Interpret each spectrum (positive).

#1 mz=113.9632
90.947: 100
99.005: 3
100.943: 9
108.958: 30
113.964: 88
Reads as inorganic or metal-containing ion. Retention time: 756 s.

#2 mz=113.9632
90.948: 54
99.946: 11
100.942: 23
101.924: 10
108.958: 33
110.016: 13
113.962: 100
Reads as inorganic or metal-containing ion. Retention time: 672 s.

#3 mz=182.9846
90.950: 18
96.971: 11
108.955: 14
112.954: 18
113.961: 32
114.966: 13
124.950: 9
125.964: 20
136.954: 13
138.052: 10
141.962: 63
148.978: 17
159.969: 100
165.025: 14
Reads as inorganic or metal-containing ion. This scan alone may not settle the call. Retention time: 673 s.

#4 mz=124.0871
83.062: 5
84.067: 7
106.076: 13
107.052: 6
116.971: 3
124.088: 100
Best ion formula, uncertain: C6H10N3+. Retention time: 707 s.

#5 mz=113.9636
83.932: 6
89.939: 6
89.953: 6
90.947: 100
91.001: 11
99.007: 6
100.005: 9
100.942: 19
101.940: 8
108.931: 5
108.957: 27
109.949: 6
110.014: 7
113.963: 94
Reads as inorganic or metal-containing ion. Retention time: 692 s.

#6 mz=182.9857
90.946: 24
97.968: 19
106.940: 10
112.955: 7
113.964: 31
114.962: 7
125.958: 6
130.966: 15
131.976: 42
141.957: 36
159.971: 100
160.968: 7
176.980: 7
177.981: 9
Reads as inorganic or metal-containing ion. This scan alone may not settle the call. Retention time: 646 s.

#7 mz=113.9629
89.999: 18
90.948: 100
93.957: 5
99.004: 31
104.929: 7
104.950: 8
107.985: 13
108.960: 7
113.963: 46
Reads as inorganic or metal-containing ion. Retention time: 739 s.

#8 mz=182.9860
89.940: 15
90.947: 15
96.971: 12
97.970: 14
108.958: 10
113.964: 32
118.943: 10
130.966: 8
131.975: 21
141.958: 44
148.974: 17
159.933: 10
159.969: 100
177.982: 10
Reads as inorganic or metal-containing ion. Retention time: 754 s.

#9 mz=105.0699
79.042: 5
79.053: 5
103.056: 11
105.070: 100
The ion is C8H9+. Retention time: 666 s.

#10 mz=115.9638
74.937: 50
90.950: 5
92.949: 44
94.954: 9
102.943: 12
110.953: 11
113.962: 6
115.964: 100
Reads as inorganic or metal-containing ion. Retention time: 733 s.

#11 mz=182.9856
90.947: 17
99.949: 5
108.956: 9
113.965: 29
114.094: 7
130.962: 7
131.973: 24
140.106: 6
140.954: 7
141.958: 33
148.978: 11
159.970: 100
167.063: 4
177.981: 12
Reads as inorganic or metal-containing ion. Retention time: 657 s.

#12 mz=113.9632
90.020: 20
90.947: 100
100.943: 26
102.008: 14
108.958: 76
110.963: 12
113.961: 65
Reads as inorganic or metal-containing ion. Retention time: 747 s.

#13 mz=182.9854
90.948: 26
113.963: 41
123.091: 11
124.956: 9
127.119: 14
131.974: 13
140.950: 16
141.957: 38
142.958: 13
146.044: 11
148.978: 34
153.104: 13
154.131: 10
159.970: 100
Reads as inorganic or metal-containing ion. This scan alone may not settle the call. Retention time: 687 s.

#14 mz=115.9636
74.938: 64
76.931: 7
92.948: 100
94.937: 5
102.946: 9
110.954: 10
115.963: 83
Reads as inorganic or metal-containing ion. Retention time: 726 s.

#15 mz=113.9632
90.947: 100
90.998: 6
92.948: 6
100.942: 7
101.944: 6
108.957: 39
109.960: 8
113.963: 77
Reads as inorganic or metal-containing ion. Retention time: 750 s.

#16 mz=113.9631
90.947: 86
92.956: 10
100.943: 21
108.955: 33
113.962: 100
Reads as iron adduct ion (FeC2H4NO+). This scan alone may not settle the call. Retention time: 672 s.

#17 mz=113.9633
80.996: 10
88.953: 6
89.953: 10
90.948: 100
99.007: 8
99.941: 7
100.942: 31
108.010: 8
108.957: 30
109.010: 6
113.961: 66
Reads as inorganic or metal-containing ion. Retention time: 749 s.

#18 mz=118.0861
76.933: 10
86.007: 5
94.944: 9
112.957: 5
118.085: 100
The ion is C5H12NO2+. This scan alone may not settle the call. Retention time: 703 s.

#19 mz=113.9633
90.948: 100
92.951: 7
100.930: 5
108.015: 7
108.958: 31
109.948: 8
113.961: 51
Reads as inorganic or metal-containing ion. Retention time: 671 s.

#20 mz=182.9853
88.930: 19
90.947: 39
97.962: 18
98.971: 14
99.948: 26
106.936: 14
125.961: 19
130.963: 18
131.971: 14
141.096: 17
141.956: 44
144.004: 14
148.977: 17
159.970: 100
Reads as inorganic or metal-containing ion. This scan alone may not settle the call. Retention time: 675 s.

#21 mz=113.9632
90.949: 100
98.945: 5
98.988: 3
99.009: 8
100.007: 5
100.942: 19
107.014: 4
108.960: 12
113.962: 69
Reads as inorganic or metal-containing ion. Retention time: 694 s.

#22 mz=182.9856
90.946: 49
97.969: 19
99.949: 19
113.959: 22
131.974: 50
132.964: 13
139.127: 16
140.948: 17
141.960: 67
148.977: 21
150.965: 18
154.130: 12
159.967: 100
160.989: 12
Reads as inorganic or metal-containing ion. Retention time: 691 s.

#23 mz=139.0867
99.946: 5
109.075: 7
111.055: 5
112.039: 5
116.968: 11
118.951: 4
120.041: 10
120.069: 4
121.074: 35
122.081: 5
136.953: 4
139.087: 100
The ion is C7H11N2O+. This scan alone may not settle the call. Retention time: 657 s.

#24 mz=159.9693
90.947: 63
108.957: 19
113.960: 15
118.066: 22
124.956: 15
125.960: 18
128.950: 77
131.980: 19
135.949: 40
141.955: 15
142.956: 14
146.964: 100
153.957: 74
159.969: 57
Reads as inorganic or metal-containing ion. Retention time: 646 s.

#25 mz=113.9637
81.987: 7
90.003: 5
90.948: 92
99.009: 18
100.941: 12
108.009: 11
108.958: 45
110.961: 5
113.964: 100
Reads as inorganic or metal-containing ion. Retention time: 693 s.

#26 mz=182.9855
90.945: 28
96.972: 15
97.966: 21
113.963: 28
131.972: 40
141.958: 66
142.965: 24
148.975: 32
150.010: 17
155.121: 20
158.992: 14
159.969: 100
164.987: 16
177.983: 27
Reads as inorganic or metal-containing ion. This scan alone may not settle the call. Retention time: 670 s.

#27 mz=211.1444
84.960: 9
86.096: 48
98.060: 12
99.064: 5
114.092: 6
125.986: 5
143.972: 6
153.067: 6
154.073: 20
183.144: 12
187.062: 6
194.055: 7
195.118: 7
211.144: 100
Tentatively Cyclo(proline-leucine), CC(C)CC1NC(=O)C2CCCN2C1=O or a related isomer (C11H18N2O2, [M+H]+). Likely class: Carboxylic acids and derivatives. Retention time: 749 s.
Ranked candidates for C11H18N2O2 [M+H]+: Cyclo(proline-leucine), CC(C)CC1NC(=O)C2CCCN2C1=O: 43%; CCCCC1NC(=O)C2CCCN2C1=O: 3%; not listed: 54%
Assigned peaks: 86.096 C5H12N+; 98.060 C5H8NO+; 114.092 C6H12NO+ (C5H7NO lost); 153.067 C7H9N2O2+ (C4H10 lost); 211.144 C11H19N2O2+ (precursor)

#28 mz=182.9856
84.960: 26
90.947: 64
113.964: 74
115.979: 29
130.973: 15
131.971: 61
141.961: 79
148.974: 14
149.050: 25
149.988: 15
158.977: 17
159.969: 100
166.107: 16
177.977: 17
Reads as inorganic or metal-containing ion. This scan alone may not settle the call. Retention time: 752 s.

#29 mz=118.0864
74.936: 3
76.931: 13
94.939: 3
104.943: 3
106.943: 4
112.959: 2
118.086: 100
Best ion formula, uncertain: C5H12NO2+. This scan alone may not settle the call. Retention time: 735 s.

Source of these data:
Species named by the depositors: Escherichia coli
Mass spectrometer: maXis 4G
Sample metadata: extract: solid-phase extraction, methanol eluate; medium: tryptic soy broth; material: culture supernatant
Title: AMG Bloom Attack
